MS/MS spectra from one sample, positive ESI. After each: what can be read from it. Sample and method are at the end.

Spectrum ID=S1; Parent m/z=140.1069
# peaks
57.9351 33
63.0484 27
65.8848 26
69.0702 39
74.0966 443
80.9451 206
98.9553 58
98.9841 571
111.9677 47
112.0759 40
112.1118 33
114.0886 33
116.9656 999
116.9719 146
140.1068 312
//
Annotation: Tentative composition C8H14NO+. Retention 0.6 min.

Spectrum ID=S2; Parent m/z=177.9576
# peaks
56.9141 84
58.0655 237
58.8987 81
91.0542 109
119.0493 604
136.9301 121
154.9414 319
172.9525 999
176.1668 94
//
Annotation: Reads as inorganic or metal-containing ion. A better scan would help confirm this. Retention 0.7 min.

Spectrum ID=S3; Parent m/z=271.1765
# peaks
70.0654 260 (C4H8N+)
84.0809 46 (C5H10N+ loss of C7H13N3O3)
86.0964 185 (C5H12N+ loss of C7H11N3O3)
100.0120 34
116.0704 185 (C5H10NO2+ loss of C7H13N3O)
118.9359 33
128.1184 83 (C6H14N3+ loss of C6H9NO3)
135.9173 36
156.1130 999 (C7H14N3O+ loss of C5H9NO2)
271.1763 405 (C12H23N4O3+ precursor)
//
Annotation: Likely formula C12H22N4O3 ([M+H]+, ion C12H23N4O3+). Class: Carboxylic acids and derivatives. Retention 0.5 min.

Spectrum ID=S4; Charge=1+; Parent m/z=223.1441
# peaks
55.0547 31
70.0652 27
72.0810 496 (C4H10N+ loss of C8H9NO2)
73.8792 20
101.0596 71 (C5H9O2+ loss of C7H10N2)
107.0491 260 (C7H7O+ loss of C5H12N2O)
118.0567 31
123.0916 40 (C7H11N2+ loss of C5H8O2)
136.0755 276 (C8H10NO+ loss of C4H9NO)
148.9679 25
152.0564 30
152.0704 42 (C8H10NO2+ loss of C4H9N)
153.0406 999
154.0246 83
160.1119 40
164.0708 38
206.1175 987 (C12H16NO2+ loss of NH3)
223.1441 435 (C12H19N2O2+ precursor)
//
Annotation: The ion is C12H19N2O2+. Class: Benzene and substituted derivatives. Retention 0.5 min.

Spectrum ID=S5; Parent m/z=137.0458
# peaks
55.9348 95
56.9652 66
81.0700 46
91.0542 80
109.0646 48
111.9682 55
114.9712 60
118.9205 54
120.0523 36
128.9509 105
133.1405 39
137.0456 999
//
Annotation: Tentative composition C5H5N4O+. A better scan would help confirm this. Retention 0.7 min.

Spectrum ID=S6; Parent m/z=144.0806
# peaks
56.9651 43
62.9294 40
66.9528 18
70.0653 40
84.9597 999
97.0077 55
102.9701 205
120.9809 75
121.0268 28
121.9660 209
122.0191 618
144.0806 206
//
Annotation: Tentative composition C10H10N+. A better scan would help confirm this. Some main peaks are unassigned, so the spectrum may be mixed. Retention 0.8 min.

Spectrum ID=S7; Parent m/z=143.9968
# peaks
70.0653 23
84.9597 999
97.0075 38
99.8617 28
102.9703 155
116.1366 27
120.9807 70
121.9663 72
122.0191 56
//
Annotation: Reads as inorganic or metal-containing ion. Retention 0.7 min.

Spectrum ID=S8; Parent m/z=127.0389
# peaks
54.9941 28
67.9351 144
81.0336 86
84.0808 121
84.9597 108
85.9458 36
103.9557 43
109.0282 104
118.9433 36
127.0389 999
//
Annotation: Precursor loses H2O to 109.0282, CH2O2 to 81.0336. Fragments with one fitting formula: 109.0282 C6H5O2+, 81.0336 C5H5O+. Retention 0.7 min.

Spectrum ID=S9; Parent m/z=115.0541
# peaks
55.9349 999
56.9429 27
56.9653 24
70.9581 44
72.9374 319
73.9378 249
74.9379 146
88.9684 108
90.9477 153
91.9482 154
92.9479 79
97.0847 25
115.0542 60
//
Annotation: Reads as inorganic or metal-containing ion. Retention 0.9 min.

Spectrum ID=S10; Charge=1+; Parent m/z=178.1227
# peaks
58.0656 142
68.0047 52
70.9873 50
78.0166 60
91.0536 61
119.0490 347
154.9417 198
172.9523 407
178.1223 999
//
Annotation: Tentative composition C11H16NO+. Retention 0.7 min.

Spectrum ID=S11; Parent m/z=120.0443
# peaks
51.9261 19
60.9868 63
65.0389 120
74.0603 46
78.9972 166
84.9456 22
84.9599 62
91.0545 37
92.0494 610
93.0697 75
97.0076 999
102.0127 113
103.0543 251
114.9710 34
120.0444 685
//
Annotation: The ion is C7H6NO+. Retention 0.7 min.

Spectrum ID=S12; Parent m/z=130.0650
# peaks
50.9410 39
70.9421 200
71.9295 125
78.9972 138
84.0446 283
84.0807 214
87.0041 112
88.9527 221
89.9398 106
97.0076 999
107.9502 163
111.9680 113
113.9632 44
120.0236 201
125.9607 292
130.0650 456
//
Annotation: Tentative composition C9H8N+. Some main peaks are unassigned, so the spectrum may be mixed. Retention 0.9 min.

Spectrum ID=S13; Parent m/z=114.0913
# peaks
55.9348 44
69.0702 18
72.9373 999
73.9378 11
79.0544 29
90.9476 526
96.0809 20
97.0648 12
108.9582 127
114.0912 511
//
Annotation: Tentative composition C6H12NO+. Some main peaks are unassigned, so the spectrum may be mixed. Retention 0.9 min.

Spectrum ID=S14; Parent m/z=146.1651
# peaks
53.9530 35
58.0654 91 (C3H8N+ loss of C4H12N2)
64.9276 52
72.0810 999 (C4H10N+ loss of C3H10N2)
75.0918 98 (C3H11N2+ loss of C4H9N)
84.0808 106
86.0966 108 (C5H12N+ loss of C2H8N2)
91.0544 53
94.0431 38
97.0072 41
112.0459 38
112.1121 188
118.0648 68
122.0191 122
123.0226 99
123.9644 304
124.0147 218
128.0493 165
129.1386 137 (C7H17N2+ loss of NH3)
146.1649 130 (C7H20N3+ precursor)
//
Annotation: Likely spermidine, NCCCCNCCCN (C7H19N3, [M+H]+). Retention 0.7 min.
Ranked candidates for C7H19N3 [M+H]+: spermidine, NCCCCNCCCN, p=0.82 | something else, p=0.18

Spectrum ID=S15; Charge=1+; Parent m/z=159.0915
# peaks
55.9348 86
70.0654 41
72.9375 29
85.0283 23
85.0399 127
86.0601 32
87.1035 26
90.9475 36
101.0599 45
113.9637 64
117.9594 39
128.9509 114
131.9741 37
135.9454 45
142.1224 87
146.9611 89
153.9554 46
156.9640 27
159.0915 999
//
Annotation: The ion is C10H11N2+. A better scan would help confirm this. Retention 0.5 min.

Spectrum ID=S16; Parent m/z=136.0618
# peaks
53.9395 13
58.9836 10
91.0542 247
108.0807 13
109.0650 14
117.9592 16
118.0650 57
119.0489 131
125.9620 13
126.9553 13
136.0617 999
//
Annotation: The ion is C5H6N5+. Retention 0.6 min.

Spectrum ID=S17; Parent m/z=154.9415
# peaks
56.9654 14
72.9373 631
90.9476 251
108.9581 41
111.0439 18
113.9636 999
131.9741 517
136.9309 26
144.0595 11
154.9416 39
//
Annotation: Reads as inorganic or metal-containing ion. Retention 0.8 min.

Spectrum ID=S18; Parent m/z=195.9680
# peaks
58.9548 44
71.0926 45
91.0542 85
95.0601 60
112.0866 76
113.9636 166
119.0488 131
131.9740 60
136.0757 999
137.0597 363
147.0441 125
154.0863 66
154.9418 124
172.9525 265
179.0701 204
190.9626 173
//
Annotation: Reads as inorganic or metal-containing ion. A better scan would help confirm this. Retention 0.7 min.

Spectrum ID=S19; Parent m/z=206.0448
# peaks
55.9370 42
84.0519 40
94.0308 43
127.0027 51 (C5H3O4+ loss of C5H5N)
178.0498 999 (C9H8NO3+ loss of CO)
206.0444 749 (C10H8NO4+ precursor)
//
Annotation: Likely formula C10H7NO4 ([M+H]+, ion C10H8NO4+). Retention 0.7 min.
Ranked candidates for C10H7NO4 [M+H]+: xanthurenic acid, O=C(O)c1cc(O)c2cccc(O)c2n1, p=0.38 | 8,9-dihydro-7H-furo[3,4-g]indolizine-1,3,5-trione, O=C1OC(=O)c2c1cc(=O)n1c2CCC1, p=0.05 | something else, p=0.57

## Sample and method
Source given for the study: environmental samples
MS platform: Q Exactive
Method: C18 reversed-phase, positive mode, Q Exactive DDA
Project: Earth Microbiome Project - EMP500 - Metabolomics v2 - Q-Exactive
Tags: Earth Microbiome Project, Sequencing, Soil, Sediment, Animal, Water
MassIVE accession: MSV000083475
